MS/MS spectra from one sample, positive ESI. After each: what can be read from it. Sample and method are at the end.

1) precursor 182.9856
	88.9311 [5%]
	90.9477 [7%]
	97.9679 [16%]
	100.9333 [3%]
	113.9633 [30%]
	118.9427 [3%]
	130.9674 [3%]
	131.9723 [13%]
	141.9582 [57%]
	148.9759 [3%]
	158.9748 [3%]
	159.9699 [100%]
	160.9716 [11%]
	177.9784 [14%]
Reads as inorganic or metal-containing ion. Eluted at 92 s.

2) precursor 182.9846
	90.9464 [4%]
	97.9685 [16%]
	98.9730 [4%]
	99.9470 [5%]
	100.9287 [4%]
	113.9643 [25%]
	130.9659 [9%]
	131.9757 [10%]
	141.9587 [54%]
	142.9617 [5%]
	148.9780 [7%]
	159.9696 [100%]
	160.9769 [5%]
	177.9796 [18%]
Reads as inorganic or metal-containing ion. Eluted at 94 s.

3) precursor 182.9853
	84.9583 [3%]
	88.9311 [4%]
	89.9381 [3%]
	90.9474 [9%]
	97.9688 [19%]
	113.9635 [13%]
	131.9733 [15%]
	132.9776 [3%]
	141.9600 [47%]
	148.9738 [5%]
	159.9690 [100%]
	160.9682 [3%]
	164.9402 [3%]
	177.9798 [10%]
Reads as inorganic or metal-containing ion. Eluted at 93 s.

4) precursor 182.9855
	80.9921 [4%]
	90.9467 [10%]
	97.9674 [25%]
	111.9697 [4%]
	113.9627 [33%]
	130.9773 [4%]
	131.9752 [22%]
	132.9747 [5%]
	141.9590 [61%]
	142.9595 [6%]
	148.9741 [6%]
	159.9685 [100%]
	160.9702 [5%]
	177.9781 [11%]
Reads as inorganic or metal-containing ion. Eluted at 91 s.

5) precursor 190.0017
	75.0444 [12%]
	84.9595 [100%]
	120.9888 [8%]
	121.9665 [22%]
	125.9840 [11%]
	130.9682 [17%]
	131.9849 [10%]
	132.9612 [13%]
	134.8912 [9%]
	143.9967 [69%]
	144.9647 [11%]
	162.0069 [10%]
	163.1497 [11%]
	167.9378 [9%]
Reads as inorganic or metal-containing ion. Eluted at 90 s.

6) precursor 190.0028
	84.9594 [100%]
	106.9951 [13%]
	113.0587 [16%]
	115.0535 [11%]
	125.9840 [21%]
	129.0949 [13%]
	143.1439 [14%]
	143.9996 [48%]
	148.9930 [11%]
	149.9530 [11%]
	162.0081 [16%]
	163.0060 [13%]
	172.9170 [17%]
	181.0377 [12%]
Neutral losses: CO to 162.0081. Eluted at 105 s.

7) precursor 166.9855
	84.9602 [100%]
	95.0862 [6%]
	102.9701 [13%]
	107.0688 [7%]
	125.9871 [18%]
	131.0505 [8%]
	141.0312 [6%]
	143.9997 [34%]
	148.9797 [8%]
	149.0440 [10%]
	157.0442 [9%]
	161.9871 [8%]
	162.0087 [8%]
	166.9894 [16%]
Reads as inorganic or metal-containing ion. This scan alone may not settle the call. Eluted at 100 s.

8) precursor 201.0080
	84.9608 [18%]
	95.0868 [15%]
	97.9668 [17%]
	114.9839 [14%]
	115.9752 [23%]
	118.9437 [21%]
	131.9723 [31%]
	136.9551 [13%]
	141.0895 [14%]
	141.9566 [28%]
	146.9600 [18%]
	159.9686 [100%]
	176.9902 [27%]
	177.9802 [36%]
Reads as inorganic or metal-containing ion. Eluted at 96 s.

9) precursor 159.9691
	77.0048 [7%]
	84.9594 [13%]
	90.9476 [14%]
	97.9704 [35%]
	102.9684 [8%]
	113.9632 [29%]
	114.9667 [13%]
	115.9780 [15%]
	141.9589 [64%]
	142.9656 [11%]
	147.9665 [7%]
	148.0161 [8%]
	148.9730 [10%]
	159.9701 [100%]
Reads as inorganic or metal-containing ion. Eluted at 114 s.

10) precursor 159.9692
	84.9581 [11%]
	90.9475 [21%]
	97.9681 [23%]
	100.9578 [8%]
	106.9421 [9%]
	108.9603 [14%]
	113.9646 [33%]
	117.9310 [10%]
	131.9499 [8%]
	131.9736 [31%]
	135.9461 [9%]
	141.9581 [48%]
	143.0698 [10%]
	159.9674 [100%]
Reads as inorganic or metal-containing ion. Eluted at 115 s.

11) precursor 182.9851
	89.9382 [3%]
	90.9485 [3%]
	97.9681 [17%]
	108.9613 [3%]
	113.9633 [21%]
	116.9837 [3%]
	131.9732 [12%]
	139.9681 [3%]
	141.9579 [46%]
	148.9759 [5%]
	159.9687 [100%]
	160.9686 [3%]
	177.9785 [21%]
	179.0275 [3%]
Reads as inorganic or metal-containing ion. Eluted at 89 s.

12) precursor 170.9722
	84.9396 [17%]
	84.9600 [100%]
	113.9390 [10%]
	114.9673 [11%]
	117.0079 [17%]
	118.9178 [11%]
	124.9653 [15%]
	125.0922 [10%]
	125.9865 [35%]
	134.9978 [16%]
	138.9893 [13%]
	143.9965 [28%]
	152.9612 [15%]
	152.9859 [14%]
Reads as inorganic or metal-containing ion. Eluted at 96 s.

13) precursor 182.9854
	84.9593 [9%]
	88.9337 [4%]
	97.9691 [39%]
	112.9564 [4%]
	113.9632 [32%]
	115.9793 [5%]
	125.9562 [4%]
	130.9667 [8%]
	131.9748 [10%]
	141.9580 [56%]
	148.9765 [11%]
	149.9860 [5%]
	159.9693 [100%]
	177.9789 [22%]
Reads as inorganic or metal-containing ion. Eluted at 97 s.

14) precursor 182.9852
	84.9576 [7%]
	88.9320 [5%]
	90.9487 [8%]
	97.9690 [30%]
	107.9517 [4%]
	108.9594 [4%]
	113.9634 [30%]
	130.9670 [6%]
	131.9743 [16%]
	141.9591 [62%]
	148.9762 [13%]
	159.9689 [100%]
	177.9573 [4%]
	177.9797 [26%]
Reads as inorganic or metal-containing ion. Eluted at 113 s.

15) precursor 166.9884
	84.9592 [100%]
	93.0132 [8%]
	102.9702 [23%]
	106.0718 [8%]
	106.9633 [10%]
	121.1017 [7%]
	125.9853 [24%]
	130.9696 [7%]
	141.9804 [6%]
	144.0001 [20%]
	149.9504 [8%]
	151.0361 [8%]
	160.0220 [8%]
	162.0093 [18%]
Reads as inorganic or metal-containing ion. Eluted at 88 s.

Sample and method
MS platform: maXis 4G
Study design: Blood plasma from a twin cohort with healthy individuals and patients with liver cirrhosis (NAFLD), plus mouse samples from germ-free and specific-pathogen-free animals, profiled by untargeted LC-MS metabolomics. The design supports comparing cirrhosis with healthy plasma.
Run type: blank
Project: Nobel twin study blood plasma
Tags: blood, serum, twins, NAFLD, Cirrhosis
Accession: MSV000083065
